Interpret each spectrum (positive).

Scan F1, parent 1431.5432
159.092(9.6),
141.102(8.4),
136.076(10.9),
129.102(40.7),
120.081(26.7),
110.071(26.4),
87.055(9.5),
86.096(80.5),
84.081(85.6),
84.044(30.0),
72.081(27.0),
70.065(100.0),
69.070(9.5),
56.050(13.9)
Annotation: Small ions: 159.092 C10H11N2+, 141.102 C7H13N2O+, 136.076 C8H10NO+, 129.102 C6H13N2O+, 120.081 C8H10N+, 110.071 C5H8N3+, 87.055 C3H7N2O+, 86.096 C5H12N+, 84.081 C5H10N+, 84.044 C4H6NO+, 72.081 C4H10N+, 70.065 C4H8N+, 69.070 C5H9+, 56.050 C3H6N+. Possible markers: 120.081 (phenylalanine immonium), 110.071 (histidine immonium), 86.096 (leucine or isoleucine immonium). Formula: undetermined. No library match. Observed at 5.1 min.

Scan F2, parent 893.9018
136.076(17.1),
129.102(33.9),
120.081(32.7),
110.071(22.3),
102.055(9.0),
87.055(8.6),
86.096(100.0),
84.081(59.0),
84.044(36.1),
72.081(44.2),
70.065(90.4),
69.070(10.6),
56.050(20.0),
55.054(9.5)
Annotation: Small ions: 136.076 C8H10NO+, 129.102 C6H13N2O+, 120.081 C8H10N+, 110.071 C5H8N3+, 102.055 C4H8NO2+, 87.055 C3H7N2O+, 86.096 C5H12N+, 84.081 C5H10N+, 84.044 C4H6NO+, 72.081 C4H10N+, 70.065 C4H8N+, 69.070 C5H9+, 56.050 C3H6N+, 55.054 C4H7+. Possible markers: 136.076 (tyrosine immonium), 120.081 (phenylalanine immonium), 110.071 (histidine immonium). Formula: undetermined. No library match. Observed at 5.1 min.

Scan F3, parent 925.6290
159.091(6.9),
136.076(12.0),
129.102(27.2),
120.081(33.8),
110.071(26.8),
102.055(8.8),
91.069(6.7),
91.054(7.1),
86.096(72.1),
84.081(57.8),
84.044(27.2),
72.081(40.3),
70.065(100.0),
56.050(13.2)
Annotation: Small ions: 159.091 C10H11N2+, 136.076 C8H10NO+, 129.102 C6H13N2O+, 120.081 C8H10N+, 110.071 C5H8N3+, 102.055 C4H8NO2+, 91.054 C7H7+, 86.096 C5H12N+, 84.081 C5H10N+, 84.044 C4H6NO+, 72.081 C4H10N+, 70.065 C4H8N+, 56.050 C3H6N+. Possible markers: 120.081 (phenylalanine immonium), 110.071 (histidine immonium), 86.096 (leucine or isoleucine immonium). Formula: undetermined. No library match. Observed at 5.1 min.

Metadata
Organism: Mus musculus
Instrument: Q Exactive
Extract: 70% methanol
Genotype: Baat knockout
Material: feces
Title: BAAT knockout mouse metabolome
Accession: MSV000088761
